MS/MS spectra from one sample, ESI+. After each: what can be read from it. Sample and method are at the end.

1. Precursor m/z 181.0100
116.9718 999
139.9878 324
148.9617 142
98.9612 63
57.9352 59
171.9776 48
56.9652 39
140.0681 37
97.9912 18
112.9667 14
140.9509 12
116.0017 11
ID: Likely inorganic or metal-containing ion. RT 127 s.

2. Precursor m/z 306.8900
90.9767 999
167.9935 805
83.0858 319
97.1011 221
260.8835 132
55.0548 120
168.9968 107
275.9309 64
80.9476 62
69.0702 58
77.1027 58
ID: Likely inorganic or metal-containing ion. A better scan would help confirm this. RT 133 s.

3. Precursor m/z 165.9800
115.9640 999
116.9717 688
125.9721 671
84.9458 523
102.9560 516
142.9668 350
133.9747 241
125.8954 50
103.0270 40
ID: Likely inorganic or metal-containing ion. RT 199 s.

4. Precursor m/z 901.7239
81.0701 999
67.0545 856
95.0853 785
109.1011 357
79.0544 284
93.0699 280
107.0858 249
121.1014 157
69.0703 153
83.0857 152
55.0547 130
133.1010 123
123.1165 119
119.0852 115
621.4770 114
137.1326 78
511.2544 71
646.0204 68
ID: Tentative composition C57H98NaO6+. RT 265 s.
Peak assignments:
  m/z 55.0547 C4H7+
  m/z 67.0545 C5H7+
  m/z 69.0703 C5H9+
  m/z 79.0544 C6H7+
  m/z 81.0701 C6H9+
  m/z 83.0857 C6H11+
  m/z 93.0699 C7H9+
  m/z 95.0853 C7H11+
  m/z 107.0858 C8H11+
  m/z 109.1011 C8H13+
  m/z 119.0852 C9H11+
  m/z 121.1014 C9H13+
  m/z 123.1165 C9H15+
  m/z 133.1010 C10H13+
  m/z 137.1326 C10H17+

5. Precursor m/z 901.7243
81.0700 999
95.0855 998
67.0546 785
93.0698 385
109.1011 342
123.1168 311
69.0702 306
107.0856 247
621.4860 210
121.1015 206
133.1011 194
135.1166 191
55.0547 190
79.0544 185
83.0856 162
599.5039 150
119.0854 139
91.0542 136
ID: Tentative composition C57H98NaO6+. RT 295 s.
Peak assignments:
  m/z 55.0547 C4H7+
  m/z 67.0546 C5H7+
  m/z 69.0702 C5H9+
  m/z 79.0544 C6H7+
  m/z 81.0700 C6H9+
  m/z 83.0856 C6H11+
  m/z 91.0542 C7H7+
  m/z 93.0698 C7H9+
  m/z 95.0855 C7H11+
  m/z 107.0856 C8H11+
  m/z 109.1011 C8H13+
  m/z 119.0854 C9H11+
  m/z 121.1015 C9H13+
  m/z 123.1168 C9H15+
  m/z 133.1011 C10H13+
  m/z 135.1166 C10H15+

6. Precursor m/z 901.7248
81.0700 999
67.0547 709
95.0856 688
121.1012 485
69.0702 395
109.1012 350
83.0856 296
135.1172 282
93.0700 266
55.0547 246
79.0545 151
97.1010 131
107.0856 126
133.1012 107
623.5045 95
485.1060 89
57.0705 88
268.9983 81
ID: Tentative composition C57H98NaO6+. RT 326 s.
Peak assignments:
  m/z 55.0547 C4H7+
  m/z 57.0705 C4H9+
  m/z 67.0547 C5H7+
  m/z 69.0702 C5H9+
  m/z 79.0545 C6H7+
  m/z 81.0700 C6H9+
  m/z 83.0856 C6H11+
  m/z 93.0700 C7H9+
  m/z 95.0856 C7H11+
  m/z 97.1010 C7H13+
  m/z 107.0856 C8H11+
  m/z 109.1012 C8H13+
  m/z 121.1012 C9H13+
  m/z 133.1012 C10H13+
  m/z 135.1172 C10H15+

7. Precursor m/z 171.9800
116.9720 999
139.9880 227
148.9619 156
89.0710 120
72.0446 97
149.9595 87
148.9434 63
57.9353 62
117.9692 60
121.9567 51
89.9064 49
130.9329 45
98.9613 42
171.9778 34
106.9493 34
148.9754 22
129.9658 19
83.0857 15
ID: Likely inorganic or metal-containing ion. RT 355 s.

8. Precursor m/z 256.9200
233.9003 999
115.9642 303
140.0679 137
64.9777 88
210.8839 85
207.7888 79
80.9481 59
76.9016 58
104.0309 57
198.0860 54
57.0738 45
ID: Likely inorganic or metal-containing ion. RT 359 s.

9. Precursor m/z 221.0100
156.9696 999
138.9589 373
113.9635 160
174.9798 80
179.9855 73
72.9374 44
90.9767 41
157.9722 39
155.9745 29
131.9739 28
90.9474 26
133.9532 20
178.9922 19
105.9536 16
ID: Likely inorganic or metal-containing ion. RT 370 s.

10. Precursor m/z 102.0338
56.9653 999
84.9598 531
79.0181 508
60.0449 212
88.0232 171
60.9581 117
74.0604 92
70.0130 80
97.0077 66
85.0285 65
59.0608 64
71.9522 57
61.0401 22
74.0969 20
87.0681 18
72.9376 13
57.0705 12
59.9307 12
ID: No confident formula. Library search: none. RT 393 s.

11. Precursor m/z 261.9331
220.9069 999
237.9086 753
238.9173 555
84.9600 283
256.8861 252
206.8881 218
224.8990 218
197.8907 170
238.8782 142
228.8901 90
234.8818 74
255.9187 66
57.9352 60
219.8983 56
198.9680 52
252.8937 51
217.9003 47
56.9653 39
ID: Likely inorganic or metal-containing ion. RT 398 s.

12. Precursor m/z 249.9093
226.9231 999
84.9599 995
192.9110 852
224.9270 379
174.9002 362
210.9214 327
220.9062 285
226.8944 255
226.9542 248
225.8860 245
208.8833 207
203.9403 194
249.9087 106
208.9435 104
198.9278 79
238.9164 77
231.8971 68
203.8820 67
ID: Likely inorganic or metal-containing ion. RT 405 s.

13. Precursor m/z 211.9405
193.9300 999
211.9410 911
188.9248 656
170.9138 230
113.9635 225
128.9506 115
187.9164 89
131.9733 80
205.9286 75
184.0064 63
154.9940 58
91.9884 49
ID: Likely inorganic or metal-containing ion. RT 423 s.

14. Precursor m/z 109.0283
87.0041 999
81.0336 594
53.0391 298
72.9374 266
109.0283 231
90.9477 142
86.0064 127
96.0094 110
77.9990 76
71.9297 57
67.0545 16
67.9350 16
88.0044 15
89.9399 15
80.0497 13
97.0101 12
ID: Composition C6H5O2+; not identified further. Some main peaks are unassigned, so the spectrum may be mixed. RT 436 s.

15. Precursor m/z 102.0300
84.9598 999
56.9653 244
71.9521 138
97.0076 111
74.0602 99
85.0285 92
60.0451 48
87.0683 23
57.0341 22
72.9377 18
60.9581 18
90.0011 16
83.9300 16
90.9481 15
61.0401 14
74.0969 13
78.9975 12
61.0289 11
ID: No confident formula. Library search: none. RT 440 s.

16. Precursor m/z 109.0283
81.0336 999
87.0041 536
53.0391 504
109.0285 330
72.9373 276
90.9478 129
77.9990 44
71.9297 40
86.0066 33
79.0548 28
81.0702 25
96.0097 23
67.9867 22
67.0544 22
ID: Composition C6H5O2+; not identified further. RT 500 s.
Ranked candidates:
  5-Hydroxymethyl-2-furancarboxaldehyde, O=Cc1ccc(CO)o1 as [M+H-H2O]+: 30%
  1,4-benzoquinone, O=C1C=CC(=O)C=C1 as [M+H]+: 10%
  1,2-Benzoquinone, O=C1C=CC=CC1=O as [M+H]+: 6%
  none of these: 54%
Peak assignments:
  m/z 53.0391 C4H5+ (C2O2 lost)
  m/z 81.0336 C5H5O+ (CO lost)
  m/z 109.0285 C6H5O2+ (precursor)

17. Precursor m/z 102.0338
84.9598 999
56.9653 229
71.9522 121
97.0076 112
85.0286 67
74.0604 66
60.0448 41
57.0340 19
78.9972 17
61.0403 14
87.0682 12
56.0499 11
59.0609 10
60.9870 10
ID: No confident formula. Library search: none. RT 538 s.

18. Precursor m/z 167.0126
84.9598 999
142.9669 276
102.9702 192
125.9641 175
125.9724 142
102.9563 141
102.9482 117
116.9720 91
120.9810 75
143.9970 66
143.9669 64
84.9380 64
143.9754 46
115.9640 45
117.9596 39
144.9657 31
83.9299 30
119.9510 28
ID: Likely inorganic or metal-containing ion. RT 614 s.

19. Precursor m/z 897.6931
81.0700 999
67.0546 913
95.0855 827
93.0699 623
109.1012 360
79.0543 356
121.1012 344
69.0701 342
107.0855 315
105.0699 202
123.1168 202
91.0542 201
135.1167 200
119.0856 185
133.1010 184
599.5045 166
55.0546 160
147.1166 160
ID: Likely formula C57H94O6 ([M+Na]+, ion C57H94NaO6+). RT 722 s.
Peak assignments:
  m/z 55.0546 C4H7+
  m/z 67.0546 C5H7+
  m/z 69.0701 C5H9+
  m/z 79.0543 C6H7+
  m/z 81.0700 C6H9+
  m/z 91.0542 C7H7+
  m/z 93.0699 C7H9+
  m/z 95.0855 C7H11+
  m/z 105.0699 C8H9+
  m/z 107.0855 C8H11+
  m/z 109.1012 C8H13+
  m/z 119.0856 C9H11+
  m/z 121.1012 C9H13+
  m/z 123.1168 C9H15+
  m/z 133.1010 C10H13+
  m/z 135.1167 C10H15+
  m/z 147.1166 C11H15+

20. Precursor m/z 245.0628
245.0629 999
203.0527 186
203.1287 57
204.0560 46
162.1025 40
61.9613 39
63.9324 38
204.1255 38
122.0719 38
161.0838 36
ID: Losses from the precursor: C2H2O to 203.0527. No confident formula. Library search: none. RT 828 s.

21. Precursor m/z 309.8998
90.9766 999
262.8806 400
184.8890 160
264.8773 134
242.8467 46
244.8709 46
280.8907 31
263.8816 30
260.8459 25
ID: Likely inorganic or metal-containing ion. RT 838 s.

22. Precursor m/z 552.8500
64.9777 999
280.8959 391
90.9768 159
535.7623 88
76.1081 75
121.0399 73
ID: Likely inorganic or metal-containing ion. RT 838 s.

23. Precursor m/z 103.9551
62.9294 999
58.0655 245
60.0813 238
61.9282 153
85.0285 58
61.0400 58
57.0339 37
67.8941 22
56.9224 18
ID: No confident formula. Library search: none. RT 838 s.

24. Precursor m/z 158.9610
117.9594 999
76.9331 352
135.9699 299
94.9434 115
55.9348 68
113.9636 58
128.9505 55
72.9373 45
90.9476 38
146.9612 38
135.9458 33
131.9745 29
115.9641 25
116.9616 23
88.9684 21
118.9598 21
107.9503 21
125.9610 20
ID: Likely inorganic or metal-containing ion. RT 852 s.

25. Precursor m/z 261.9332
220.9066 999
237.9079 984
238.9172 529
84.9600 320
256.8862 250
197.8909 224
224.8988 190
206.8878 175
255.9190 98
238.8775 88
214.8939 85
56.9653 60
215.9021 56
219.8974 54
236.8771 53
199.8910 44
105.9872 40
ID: Likely inorganic or metal-containing ion. RT 877 s.

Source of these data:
Instrument: Q Exactive
Run type: blank
Data set: ONR Primary - Rat - fecal
